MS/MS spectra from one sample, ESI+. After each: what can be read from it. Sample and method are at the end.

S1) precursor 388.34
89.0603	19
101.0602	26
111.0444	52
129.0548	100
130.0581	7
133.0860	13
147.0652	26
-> Small ions: 129.0548 C6H9O3+, 111.0444 C6H7O2+, 101.0602 C5H9O2+, 89.0603 C4H9O2+. Commonly read as 89.0603 (polyethylene glycol unit), though other structures fit. No confident formula. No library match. Eluted at 57.0 min.

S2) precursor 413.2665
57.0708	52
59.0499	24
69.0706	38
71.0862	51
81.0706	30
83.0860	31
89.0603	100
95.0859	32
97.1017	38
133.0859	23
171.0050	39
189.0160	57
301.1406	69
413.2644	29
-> Small ions: 97.1017 C7H13+, 95.0859 C7H11+, 89.0603 C4H9O2+, 83.0860 C6H11+, 81.0706 C6H9+, 71.0862 C5H11+, 69.0706 C5H9+, 59.0499 C3H7O+. Commonly read as 89.0603 (polyethylene glycol unit), though other structures fit. No confident formula. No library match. Eluted at 57.2 min.

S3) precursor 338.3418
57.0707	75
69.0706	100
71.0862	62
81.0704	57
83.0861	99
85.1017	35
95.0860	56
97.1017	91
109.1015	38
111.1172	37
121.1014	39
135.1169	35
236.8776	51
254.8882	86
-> Small ions: 121.1014 C9H13+, 111.1172 C8H15+, 109.1015 C8H13+, 97.1017 C7H13+, 95.0860 C7H11+, 85.1017 C6H13+, 83.0861 C6H11+, 81.0704 C6H9+, 71.0862 C5H11+, 69.0706 C5H9+, 57.0707 C4H9+. No confident formula. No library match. Eluted at 57.1 min.

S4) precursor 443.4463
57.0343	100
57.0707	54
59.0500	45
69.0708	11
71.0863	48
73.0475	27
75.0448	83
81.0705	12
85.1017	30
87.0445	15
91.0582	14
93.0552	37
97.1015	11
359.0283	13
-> Small ions: 97.1015 C7H13+, 93.0552 C3H9O3+, 87.0445 C4H7O2+, 85.1017 C6H13+, 81.0705 C6H9+, 75.0448 C3H7O2+, 71.0863 C5H11+, 69.0708 C5H9+, 59.0500 C3H7O+, 57.0707 C4H9+. No confident formula. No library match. Eluted at 57.1 min.

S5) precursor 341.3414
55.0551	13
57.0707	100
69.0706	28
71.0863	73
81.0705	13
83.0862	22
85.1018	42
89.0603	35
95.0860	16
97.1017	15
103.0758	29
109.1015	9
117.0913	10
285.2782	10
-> Small ions: 117.0913 C6H13O2+, 109.1015 C8H13+, 103.0758 C5H11O2+, 97.1017 C7H13+, 95.0860 C7H11+, 89.0603 C4H9O2+, 85.1018 C6H13+, 83.0862 C6H11+, 81.0705 C6H9+, 71.0863 C5H11+, 69.0706 C5H9+. Commonly read as 89.0603 (polyethylene glycol unit), though other structures fit. No confident formula. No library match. Eluted at 57.0 min.

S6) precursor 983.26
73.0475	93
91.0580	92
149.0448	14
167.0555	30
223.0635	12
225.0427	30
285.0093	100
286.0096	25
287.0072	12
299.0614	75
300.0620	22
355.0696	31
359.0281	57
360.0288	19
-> Reads as siloxane background ion. Eluted at 57.1 min.

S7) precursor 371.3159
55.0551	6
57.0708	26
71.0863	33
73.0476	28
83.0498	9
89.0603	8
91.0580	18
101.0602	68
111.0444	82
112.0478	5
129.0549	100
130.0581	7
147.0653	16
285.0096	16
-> Small ions: 129.0549 C6H9O3+, 111.0444 C6H7O2+, 101.0602 C5H9O2+, 89.0603 C4H9O2+, 83.0498 C5H7O+, 71.0863 C5H11+. No confident formula. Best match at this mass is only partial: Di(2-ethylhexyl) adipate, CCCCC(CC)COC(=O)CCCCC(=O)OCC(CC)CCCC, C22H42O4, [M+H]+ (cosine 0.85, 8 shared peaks). Eluted at 57.2 min.

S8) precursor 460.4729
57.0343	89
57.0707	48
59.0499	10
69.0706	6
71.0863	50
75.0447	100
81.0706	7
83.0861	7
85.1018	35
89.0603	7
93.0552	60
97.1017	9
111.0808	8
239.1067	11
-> Small ions: 111.0808 C7H11O+, 97.1017 C7H13+, 93.0552 C3H9O3+, 89.0603 C4H9O2+, 85.1018 C6H13+, 83.0861 C6H11+, 81.0706 C6H9+, 75.0447 C3H7O2+, 71.0863 C5H11+, 69.0706 C5H9+, 59.0499 C3H7O+. No confident formula. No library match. Eluted at 56.9 min.

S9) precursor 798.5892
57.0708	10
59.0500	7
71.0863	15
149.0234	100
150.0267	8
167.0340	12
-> Small ions: 71.0863 C5H11+, 59.0500 C3H7O+. No confident formula. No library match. Eluted at 57.2 min.

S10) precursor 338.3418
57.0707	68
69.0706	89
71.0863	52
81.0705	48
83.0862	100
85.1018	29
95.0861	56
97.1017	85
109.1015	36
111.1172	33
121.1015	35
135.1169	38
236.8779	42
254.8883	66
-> Small ions: 121.1015 C9H13+, 111.1172 C8H15+, 109.1015 C8H13+, 97.1017 C7H13+, 95.0861 C7H11+, 85.1018 C6H13+, 83.0862 C6H11+, 81.0705 C6H9+, 71.0863 C5H11+, 69.0706 C5H9+. No confident formula. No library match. Eluted at 56.9 min.

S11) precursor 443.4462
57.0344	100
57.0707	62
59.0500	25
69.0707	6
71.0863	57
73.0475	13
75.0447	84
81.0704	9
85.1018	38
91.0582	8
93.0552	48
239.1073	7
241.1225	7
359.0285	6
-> Small ions: 93.0552 C3H9O3+, 85.1018 C6H13+, 81.0704 C6H9+, 75.0447 C3H7O2+, 71.0863 C5H11+, 69.0707 C5H9+, 59.0500 C3H7O+. No confident formula. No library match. Eluted at 56.7 min.

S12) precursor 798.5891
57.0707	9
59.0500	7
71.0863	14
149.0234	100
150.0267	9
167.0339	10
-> Small ions: 71.0863 C5H11+, 59.0500 C3H7O+. No confident formula. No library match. Eluted at 56.6 min.

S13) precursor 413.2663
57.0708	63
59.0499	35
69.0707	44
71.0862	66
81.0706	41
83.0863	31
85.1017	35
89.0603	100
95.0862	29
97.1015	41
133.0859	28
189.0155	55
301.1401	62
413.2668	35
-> Small ions: 97.1015 C7H13+, 95.0862 C7H11+, 89.0603 C4H9O2+, 85.1017 C6H13+, 83.0863 C6H11+, 81.0706 C6H9+, 71.0862 C5H11+, 69.0707 C5H9+, 59.0499 C3H7O+. Commonly read as 89.0603 (polyethylene glycol unit), though other structures fit. No confident formula. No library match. Eluted at 57.0 min.

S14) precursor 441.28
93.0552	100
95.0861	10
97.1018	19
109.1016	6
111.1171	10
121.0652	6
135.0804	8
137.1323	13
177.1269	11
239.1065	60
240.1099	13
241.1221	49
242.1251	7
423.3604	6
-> Small ions: 121.0652 C8H9O+, 111.1171 C8H15+, 109.1016 C8H13+, 97.1018 C7H13+, 95.0861 C7H11+, 93.0552 C3H9O3+. No confident formula. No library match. Eluted at 56.8 min.

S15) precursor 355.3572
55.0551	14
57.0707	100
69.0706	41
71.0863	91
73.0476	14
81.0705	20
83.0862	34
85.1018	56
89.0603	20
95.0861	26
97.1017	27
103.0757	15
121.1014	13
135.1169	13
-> Small ions: 121.1014 C9H13+, 103.0757 C5H11O2+, 97.1017 C7H13+, 95.0861 C7H11+, 89.0603 C4H9O2+, 85.1018 C6H13+, 83.0862 C6H11+, 81.0705 C6H9+, 71.0863 C5H11+, 69.0706 C5H9+. Commonly read as 89.0603 (polyethylene glycol unit), though other structures fit. No confident formula. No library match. Eluted at 57.0 min.

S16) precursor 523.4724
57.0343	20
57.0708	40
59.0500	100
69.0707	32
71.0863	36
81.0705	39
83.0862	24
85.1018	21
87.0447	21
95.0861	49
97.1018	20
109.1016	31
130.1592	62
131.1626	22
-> Small ions: 130.1592 C8H20N+, 109.1016 C8H13+, 97.1018 C7H13+, 95.0861 C7H11+, 87.0447 C4H7O2+, 85.1018 C6H13+, 83.0862 C6H11+, 81.0705 C6H9+, 71.0863 C5H11+, 69.0707 C5H9+, 59.0500 C3H7O+. No confident formula. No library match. Eluted at 57.1 min.

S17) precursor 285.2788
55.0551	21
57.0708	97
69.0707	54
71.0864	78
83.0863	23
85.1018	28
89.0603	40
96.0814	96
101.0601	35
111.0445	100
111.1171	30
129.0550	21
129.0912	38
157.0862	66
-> Small ions: 129.0912 C7H13O2+, 111.1171 C8H15+, 101.0601 C5H9O2+, 89.0603 C4H9O2+, 85.1018 C6H13+, 83.0863 C6H11+, 71.0864 C5H11+, 69.0707 C5H9+. Commonly read as 89.0603 (polyethylene glycol unit), though other structures fit. No confident formula. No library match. Eluted at 57.0 min.

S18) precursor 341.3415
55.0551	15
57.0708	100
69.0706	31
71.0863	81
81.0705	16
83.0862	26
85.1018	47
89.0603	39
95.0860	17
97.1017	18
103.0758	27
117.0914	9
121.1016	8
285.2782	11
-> Small ions: 121.1016 C9H13+, 117.0914 C6H13O2+, 103.0758 C5H11O2+, 97.1017 C7H13+, 95.0860 C7H11+, 89.0603 C4H9O2+, 85.1018 C6H13+, 83.0862 C6H11+, 81.0705 C6H9+, 71.0863 C5H11+, 69.0706 C5H9+. Commonly read as 89.0603 (polyethylene glycol unit), though other structures fit. No confident formula. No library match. Eluted at 57.1 min.

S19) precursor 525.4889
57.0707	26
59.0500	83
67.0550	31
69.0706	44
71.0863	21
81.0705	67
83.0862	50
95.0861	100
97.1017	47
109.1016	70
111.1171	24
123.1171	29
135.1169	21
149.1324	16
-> Small ions: 123.1171 C9H15+, 111.1171 C8H15+, 109.1016 C8H13+, 97.1017 C7H13+, 95.0861 C7H11+, 83.0862 C6H11+, 81.0705 C6H9+, 71.0863 C5H11+, 69.0706 C5H9+, 67.0550 C5H7+, 59.0500 C3H7O+. No confident formula. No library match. Eluted at 56.8 min.

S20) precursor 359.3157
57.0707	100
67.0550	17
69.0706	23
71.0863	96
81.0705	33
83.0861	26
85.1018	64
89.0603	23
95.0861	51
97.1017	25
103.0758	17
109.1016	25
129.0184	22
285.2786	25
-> Small ions: 109.1016 C8H13+, 103.0758 C5H11O2+, 97.1017 C7H13+, 95.0861 C7H11+, 89.0603 C4H9O2+, 85.1018 C6H13+, 83.0861 C6H11+, 81.0705 C6H9+, 71.0863 C5H11+, 69.0706 C5H9+, 67.0550 C5H7+. Commonly read as 89.0603 (polyethylene glycol unit), though other structures fit. No confident formula. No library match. Eluted at 56.9 min.

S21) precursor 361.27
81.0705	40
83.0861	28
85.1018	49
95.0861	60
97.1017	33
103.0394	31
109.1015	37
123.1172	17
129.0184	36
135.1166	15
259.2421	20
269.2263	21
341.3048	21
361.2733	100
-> Small ions: 123.1172 C9H15+, 109.1015 C8H13+, 103.0394 C4H7O3+, 97.1017 C7H13+, 95.0861 C7H11+, 85.1018 C6H13+, 83.0861 C6H11+, 81.0705 C6H9+. No confident formula. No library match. Eluted at 56.7 min.

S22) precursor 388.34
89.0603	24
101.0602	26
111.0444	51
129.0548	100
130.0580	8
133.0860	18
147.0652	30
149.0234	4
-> Small ions: 129.0548 C6H9O3+, 111.0444 C6H7O2+, 101.0602 C5H9O2+, 89.0603 C4H9O2+. Commonly read as 89.0603 (polyethylene glycol unit), though other structures fit. No confident formula. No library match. Eluted at 56.9 min.

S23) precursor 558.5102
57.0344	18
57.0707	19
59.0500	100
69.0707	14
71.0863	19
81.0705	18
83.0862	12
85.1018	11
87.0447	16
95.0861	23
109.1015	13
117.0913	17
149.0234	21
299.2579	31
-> Small ions: 117.0913 C6H13O2+, 109.1015 C8H13+, 95.0861 C7H11+, 87.0447 C4H7O2+, 85.1018 C6H13+, 83.0862 C6H11+, 81.0705 C6H9+, 71.0863 C5H11+, 69.0707 C5H9+, 59.0500 C3H7O+. No confident formula. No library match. Eluted at 57.0 min.

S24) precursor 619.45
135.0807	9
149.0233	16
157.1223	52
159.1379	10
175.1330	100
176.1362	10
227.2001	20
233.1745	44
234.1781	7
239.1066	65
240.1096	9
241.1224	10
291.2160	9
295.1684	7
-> Small ions: 135.0807 C9H11O+. No confident formula. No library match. Eluted at 57.0 min.

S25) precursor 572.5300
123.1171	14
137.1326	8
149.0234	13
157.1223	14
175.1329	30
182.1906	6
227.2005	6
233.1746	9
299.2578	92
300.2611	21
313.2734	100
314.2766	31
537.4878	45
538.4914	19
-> Small ions: 123.1171 C9H15+. No confident formula. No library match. Eluted at 57.1 min.

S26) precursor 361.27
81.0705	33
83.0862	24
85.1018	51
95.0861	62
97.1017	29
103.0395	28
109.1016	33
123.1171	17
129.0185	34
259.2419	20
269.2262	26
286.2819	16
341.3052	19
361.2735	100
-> Small ions: 123.1171 C9H15+, 109.1016 C8H13+, 103.0395 C4H7O3+, 97.1017 C7H13+, 95.0861 C7H11+, 85.1018 C6H13+, 83.0862 C6H11+, 81.0705 C6H9+. No confident formula. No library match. Eluted at 57.1 min.

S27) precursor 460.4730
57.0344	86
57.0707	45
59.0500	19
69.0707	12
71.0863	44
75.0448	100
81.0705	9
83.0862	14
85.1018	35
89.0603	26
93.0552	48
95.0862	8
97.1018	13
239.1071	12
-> Small ions: 97.1018 C7H13+, 95.0862 C7H11+, 93.0552 C3H9O3+, 89.0603 C4H9O2+, 85.1018 C6H13+, 83.0862 C6H11+, 81.0705 C6H9+, 75.0448 C3H7O2+, 71.0863 C5H11+, 69.0707 C5H9+, 59.0500 C3H7O+. Commonly read as 89.0603 (polyethylene glycol unit), though other structures fit. No confident formula. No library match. Eluted at 57.1 min.

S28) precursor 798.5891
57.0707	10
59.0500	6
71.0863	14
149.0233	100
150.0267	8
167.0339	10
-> Small ions: 71.0863 C5H11+, 59.0500 C3H7O+, 57.0707 C4H9+. No confident formula. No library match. Eluted at 57.0 min.

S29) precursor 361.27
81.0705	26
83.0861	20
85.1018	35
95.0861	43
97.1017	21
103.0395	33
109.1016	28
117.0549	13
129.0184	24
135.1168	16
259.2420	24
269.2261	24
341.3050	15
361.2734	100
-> Small ions: 117.0549 C5H9O3+, 109.1016 C8H13+, 103.0395 C4H7O3+, 97.1017 C7H13+, 95.0861 C7H11+, 85.1018 C6H13+, 83.0861 C6H11+, 81.0705 C6H9+. No confident formula. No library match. Eluted at 56.9 min.

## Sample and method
Organism or sample type: Theonella swinhoei
Acquired on: Q Exactive
Sample: material: whole sponge; strain: yellow chemotype
Title: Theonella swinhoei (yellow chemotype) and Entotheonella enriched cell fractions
